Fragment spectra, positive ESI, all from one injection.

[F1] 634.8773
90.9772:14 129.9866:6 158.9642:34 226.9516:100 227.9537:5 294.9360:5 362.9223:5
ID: Reads as inorganic or metal-containing ion. Confidence 0.80. It comes off at 662 s.

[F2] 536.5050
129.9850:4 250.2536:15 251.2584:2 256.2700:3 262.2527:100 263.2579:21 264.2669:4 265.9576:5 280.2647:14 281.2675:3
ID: Tentatively the lipid Cer 34:2;O2 (C34H65NO3, [M+H]+). Another ion of the same compound would help confirm this. Confidence 0.54. It comes off at 622 s.
Peaks: 264.2669 C18H34N+; 262.2527 C18H32N+

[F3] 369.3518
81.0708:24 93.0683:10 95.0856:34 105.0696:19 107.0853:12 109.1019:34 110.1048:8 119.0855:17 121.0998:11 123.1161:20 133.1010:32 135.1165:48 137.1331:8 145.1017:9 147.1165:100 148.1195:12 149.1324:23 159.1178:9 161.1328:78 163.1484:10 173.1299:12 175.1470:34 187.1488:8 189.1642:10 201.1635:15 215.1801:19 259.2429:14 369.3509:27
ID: Tentatively Cholesterol, CC(C)CCCC(C)C1CCC2C3CC=C4CC(O)CCC4(C)C3CCC12C (C27H46O, [M+H-H2O]+). Class: Steroids and steroid derivatives. Confidence 0.58. It comes off at 631 s.
Ranked candidates for C27H46O [M+H-H2O]+: Cholesterol, CC(C)CCCC(C)C1CCC2C3CC=C4CC(O)CCC4(C)C3CCC12C: 58%; something else: 42%
Peaks: 369.3509 C27H45+ (precursor); 201.1635 C15H21+ (loss of C12H24); 189.1642 C14H21+ (loss of C13H24); 175.1470 C13H19+ (loss of C14H26); 163.1484 C12H19+; 161.1328 C12H17+; 149.1324 C11H17+; 147.1165 C11H15+; 145.1017 C11H13+; 135.1165 C10H15+; 133.1010 C10H13+; 123.1161 C9H15+; 119.0855 C9H11+; 107.0853 C8H11+; 105.0696 C8H9+; 95.0856 C7H11+

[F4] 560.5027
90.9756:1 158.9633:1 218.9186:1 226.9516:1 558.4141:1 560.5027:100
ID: Ion formula C34H67NNaO3+; adduct and structure open. Another ion of the same compound would help confirm this. It comes off at 653 s.

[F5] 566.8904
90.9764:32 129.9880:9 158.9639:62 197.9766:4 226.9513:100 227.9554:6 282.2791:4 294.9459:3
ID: Reads as inorganic or metal-containing ion. Confidence 0.80. It comes off at 649 s.

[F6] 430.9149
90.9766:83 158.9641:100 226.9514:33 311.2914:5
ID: Reads as salt cluster ion (C6H6O12Na7+). Confidence 0.84. It comes off at 668 s.

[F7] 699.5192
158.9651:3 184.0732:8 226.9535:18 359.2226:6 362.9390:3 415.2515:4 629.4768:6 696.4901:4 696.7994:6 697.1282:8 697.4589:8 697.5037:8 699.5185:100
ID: Reads as inorganic or metal-containing ion. This scan alone may not settle the call. Confidence 0.72. It comes off at 625 s.

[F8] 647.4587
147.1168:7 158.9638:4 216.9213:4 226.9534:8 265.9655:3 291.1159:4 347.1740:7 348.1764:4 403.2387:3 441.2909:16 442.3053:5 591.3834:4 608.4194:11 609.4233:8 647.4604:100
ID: Ion formula C42H64O3P+; adduct and structure open. This scan alone may not settle the call. It comes off at 647 s.

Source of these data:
Sample origin: Mus musculus
MS platform: impact
Preparation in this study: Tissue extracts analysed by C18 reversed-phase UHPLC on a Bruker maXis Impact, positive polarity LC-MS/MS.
This injection: method: C18 RP-UHPLC positive maXis Impact; material: uterus
MassIVE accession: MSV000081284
